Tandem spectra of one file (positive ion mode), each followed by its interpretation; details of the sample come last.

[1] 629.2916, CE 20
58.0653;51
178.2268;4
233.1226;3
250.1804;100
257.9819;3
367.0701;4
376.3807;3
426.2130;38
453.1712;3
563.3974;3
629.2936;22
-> Precursor loses C8H13NO5 to 426.2130. Low-mass fragments fit 58.0653 C3H8N+. No confident formula. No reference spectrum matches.

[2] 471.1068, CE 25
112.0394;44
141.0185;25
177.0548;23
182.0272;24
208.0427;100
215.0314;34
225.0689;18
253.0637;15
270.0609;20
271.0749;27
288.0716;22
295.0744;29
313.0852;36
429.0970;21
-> Ion formula probably C19H23N2O10S+. Estimated probability 0.55.
Fragment ions: m/z 112.0394 C5H6NO2+ | m/z 141.0185 C6H5O4+ | m/z 177.0548 C10H9O3+ | m/z 182.0272 C8H8NO2S+ | m/z 208.0427 C10H10NO2S+ | m/z 225.0689 C10H13N2O2S+ | m/z 253.0637 C11H13N2O3S+ | m/z 270.0609 C11H12NO7+ | m/z 271.0749 C11H15N2O4S+ | m/z 288.0716 C11H14NO8+ | m/z 295.0744 C13H15N2O4S+ | m/z 313.0852 C13H17N2O5S+ | m/z 429.0970 C17H21N2O9S+

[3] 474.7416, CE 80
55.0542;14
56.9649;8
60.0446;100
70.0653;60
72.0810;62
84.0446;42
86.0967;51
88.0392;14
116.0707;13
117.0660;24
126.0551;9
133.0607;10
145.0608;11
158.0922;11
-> Low-mass fragments fit 158.0922 C6H12N3O2+, 145.0608 C5H9N2O3+, 126.0551 C6H8NO2+, 117.0660 C4H9N2O2+, 116.0707 C5H10NO2+, 88.0392 C3H6NO2+, 86.0967 C5H12N+, 84.0446 C4H6NO+, 72.0810 C4H10N+, 70.0653 C4H8N+, 60.0446 C2H6NO+, 55.0542 C4H7+. No confident formula. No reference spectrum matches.

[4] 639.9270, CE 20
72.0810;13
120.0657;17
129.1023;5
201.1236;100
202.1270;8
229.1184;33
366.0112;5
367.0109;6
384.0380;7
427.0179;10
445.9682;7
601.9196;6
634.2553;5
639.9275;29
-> Low-mass fragments fit 120.0657 C4H10NO3+, 72.0810 C4H10N+. No confident formula. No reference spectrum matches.

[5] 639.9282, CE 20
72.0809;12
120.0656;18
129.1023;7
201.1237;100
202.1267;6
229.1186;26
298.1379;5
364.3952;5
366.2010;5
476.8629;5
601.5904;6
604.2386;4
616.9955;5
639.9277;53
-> Low-mass fragments fit 129.1023 C6H13N2O+, 120.0656 C4H10NO3+, 72.0809 C4H10N+. No confident formula. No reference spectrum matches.

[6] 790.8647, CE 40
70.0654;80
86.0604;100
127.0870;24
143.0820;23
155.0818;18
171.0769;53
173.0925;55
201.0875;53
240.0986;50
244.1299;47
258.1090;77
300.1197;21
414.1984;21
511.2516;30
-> Low-mass fragments fit 173.0925 C7H13N2O3+, 171.0769 C7H11N2O3+, 155.0818 C7H11N2O2+, 143.0820 C6H11N2O2+, 127.0870 C6H11N2O+, 86.0604 C4H8NO+, 70.0654 C4H8N+. No confident formula. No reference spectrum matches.

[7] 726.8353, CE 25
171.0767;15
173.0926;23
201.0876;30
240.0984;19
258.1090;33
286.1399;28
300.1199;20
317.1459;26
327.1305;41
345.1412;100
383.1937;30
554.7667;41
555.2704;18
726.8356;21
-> Low-mass fragments fit 173.0926 C7H13N2O3+, 171.0767 C7H11N2O3+. No confident formula. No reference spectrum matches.

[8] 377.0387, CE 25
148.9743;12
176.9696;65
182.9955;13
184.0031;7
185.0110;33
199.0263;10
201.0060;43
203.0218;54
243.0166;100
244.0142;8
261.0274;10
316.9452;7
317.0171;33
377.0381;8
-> Precursor loses C2H4O2 to 317.0171, C6H8O6 to 201.0060. Formula candidates: C12H14N2O10P+ 0.26. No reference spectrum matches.

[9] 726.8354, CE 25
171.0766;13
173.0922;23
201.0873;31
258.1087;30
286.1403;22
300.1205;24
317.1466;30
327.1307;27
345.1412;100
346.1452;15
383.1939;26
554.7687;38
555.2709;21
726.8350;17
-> Low-mass fragments fit 173.0922 C7H13N2O3+, 171.0766 C7H11N2O3+. No confident formula. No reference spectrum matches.

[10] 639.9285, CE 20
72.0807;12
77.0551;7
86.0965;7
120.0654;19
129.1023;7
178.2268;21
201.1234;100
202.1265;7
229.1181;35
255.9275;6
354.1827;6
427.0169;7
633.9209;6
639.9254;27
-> Low-mass fragments fit 129.1023 C6H13N2O+, 120.0654 C4H10NO3+, 86.0965 C5H12N+, 72.0807 C4H10N+. No confident formula. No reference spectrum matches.

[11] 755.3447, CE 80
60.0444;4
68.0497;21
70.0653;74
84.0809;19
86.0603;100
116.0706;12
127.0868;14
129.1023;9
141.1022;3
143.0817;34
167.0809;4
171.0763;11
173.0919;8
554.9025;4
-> Low-mass fragments fit 173.0919 C7H13N2O3+, 171.0763 C7H11N2O3+, 143.0817 C6H11N2O2+, 129.1023 C6H13N2O+, 127.0868 C6H11N2O+, 116.0706 C5H10NO2+, 86.0603 C4H8NO+, 84.0809 C5H10N+, 70.0653 C4H8N+, 68.0497 C4H6N+. Formula candidates: C32H55N2O18+ 0.30. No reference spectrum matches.

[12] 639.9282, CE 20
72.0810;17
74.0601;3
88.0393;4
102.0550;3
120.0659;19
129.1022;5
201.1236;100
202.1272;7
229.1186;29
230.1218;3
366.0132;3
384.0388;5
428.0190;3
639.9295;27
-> Low-mass fragments fit 120.0659 C4H10NO3+, 72.0810 C4H10N+. No confident formula. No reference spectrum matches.

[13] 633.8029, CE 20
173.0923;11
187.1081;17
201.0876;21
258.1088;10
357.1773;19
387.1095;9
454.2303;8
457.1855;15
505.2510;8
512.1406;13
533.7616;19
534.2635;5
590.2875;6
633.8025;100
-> Low-mass fragments fit 173.0923 C7H13N2O3+. No confident formula. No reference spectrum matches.

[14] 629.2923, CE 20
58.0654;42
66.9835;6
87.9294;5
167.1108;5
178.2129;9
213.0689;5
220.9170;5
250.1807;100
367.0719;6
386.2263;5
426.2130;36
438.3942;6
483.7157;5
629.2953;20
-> Precursor loses C8H13NO5 to 426.2130. Low-mass fragments fit 58.0654 C3H8N+. No confident formula. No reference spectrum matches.

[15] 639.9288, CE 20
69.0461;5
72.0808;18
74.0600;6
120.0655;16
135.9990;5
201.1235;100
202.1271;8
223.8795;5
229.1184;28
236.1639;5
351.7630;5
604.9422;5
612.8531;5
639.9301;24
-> Low-mass fragments fit 120.0655 C4H10NO3+, 74.0600 C3H8NO+, 72.0808 C4H10N+. No confident formula. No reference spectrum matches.

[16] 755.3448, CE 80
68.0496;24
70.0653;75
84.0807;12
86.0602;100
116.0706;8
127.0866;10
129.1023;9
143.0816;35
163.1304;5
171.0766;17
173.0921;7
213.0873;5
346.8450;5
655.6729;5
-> Low-mass fragments fit 173.0921 C7H13N2O3+, 171.0766 C7H11N2O3+, 143.0816 C6H11N2O2+, 129.1023 C6H13N2O+, 127.0866 C6H11N2O+, 116.0706 C5H10NO2+, 86.0602 C4H8NO+, 84.0807 C5H10N+, 70.0653 C4H8N+, 68.0496 C4H6N+. No confident formula. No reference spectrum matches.

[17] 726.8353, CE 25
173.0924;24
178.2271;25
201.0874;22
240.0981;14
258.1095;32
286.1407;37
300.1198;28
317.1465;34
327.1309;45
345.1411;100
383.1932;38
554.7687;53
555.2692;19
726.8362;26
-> Low-mass fragments fit 173.0924 C7H13N2O3+. No confident formula. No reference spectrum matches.

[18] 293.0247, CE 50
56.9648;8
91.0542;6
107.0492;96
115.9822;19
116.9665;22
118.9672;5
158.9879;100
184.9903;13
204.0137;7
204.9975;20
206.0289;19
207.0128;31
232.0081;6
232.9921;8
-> Ion formula probably C20H5O3+. May be an in-source fragment. Some main peaks are unassigned, so the spectrum may be mixed.

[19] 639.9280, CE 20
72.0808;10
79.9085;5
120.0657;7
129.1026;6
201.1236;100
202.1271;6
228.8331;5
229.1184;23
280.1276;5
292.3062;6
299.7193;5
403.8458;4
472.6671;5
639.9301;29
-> Low-mass fragments fit 129.1026 C6H13N2O+, 120.0657 C4H10NO3+, 72.0808 C4H10N+. No confident formula. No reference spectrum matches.

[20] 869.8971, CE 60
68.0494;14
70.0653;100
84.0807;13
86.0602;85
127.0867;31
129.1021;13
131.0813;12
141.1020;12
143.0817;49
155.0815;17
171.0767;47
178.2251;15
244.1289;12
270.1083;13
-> Low-mass fragments fit 171.0767 C7H11N2O3+, 155.0815 C7H11N2O2+, 143.0817 C6H11N2O2+, 141.1020 C7H13N2O+, 131.0813 C5H11N2O2+, 129.1021 C6H13N2O+, 127.0867 C6H11N2O+, 86.0602 C4H8NO+, 84.0807 C5H10N+, 70.0653 C4H8N+, 68.0494 C4H6N+. No confident formula. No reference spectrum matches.

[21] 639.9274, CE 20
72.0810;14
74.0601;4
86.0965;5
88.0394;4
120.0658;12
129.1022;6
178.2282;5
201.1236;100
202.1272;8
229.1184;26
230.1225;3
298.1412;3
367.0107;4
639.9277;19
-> Low-mass fragments fit 129.1022 C6H13N2O+, 120.0658 C4H10NO3+, 72.0810 C4H10N+. No confident formula. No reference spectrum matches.

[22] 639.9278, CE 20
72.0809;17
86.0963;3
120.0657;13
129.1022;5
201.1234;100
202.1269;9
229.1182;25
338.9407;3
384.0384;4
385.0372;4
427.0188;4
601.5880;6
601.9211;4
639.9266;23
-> Low-mass fragments fit 120.0657 C4H10NO3+, 72.0809 C4H10N+. No confident formula. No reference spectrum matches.

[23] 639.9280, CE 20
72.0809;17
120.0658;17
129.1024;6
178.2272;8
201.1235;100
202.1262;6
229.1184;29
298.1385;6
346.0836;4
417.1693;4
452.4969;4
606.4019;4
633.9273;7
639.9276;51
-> Low-mass fragments fit 129.1024 C6H13N2O+, 120.0658 C4H10NO3+, 72.0809 C4H10N+. No confident formula. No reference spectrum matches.

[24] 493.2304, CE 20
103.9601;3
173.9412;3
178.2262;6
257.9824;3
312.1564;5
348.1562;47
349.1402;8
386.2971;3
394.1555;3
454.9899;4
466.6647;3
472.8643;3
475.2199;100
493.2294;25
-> Precursor loses H2O to 475.2199. Formula candidates: C23H33N4O8+ 0.09. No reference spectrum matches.

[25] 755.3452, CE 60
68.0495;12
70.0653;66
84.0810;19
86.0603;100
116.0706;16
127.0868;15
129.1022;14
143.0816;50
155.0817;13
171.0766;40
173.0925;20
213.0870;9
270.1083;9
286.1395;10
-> Low-mass fragments fit 173.0925 C7H13N2O3+, 171.0766 C7H11N2O3+, 155.0817 C7H11N2O2+, 143.0816 C6H11N2O2+, 129.1022 C6H13N2O+, 127.0868 C6H11N2O+, 116.0706 C5H10NO2+, 86.0603 C4H8NO+, 84.0810 C5H10N+, 70.0653 C4H8N+, 68.0495 C4H6N+. Formula candidates: C45H47N4O7+ 0.09. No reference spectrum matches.

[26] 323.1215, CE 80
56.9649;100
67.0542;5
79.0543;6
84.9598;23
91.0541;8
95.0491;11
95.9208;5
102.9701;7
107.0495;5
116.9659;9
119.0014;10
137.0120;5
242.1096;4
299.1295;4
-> Low-mass fragments fit 107.0495 C7H7O+, 95.0491 C6H7O+, 91.0541 C7H7+, 79.0543 C6H7+. No confident formula. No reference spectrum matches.

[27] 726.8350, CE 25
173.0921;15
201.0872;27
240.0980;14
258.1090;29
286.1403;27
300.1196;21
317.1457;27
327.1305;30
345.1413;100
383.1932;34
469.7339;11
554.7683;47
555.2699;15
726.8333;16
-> Low-mass fragments fit 173.0921 C7H13N2O3+. No confident formula. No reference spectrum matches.

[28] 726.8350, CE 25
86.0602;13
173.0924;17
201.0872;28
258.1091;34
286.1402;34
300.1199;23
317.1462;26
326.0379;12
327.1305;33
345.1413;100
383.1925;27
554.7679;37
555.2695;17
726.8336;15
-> Low-mass fragments fit 173.0924 C7H13N2O3+, 86.0602 C4H8NO+. No confident formula. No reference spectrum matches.

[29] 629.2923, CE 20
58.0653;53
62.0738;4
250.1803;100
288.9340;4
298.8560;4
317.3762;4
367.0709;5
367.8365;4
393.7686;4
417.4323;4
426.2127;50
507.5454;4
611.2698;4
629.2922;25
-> Precursor loses C8H13NO5 to 426.2127. Low-mass fragments fit 58.0653 C3H8N+. Formula candidates: C29H45N2O13+ 0.12. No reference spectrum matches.

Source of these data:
Study organism: Homo sapiens
Data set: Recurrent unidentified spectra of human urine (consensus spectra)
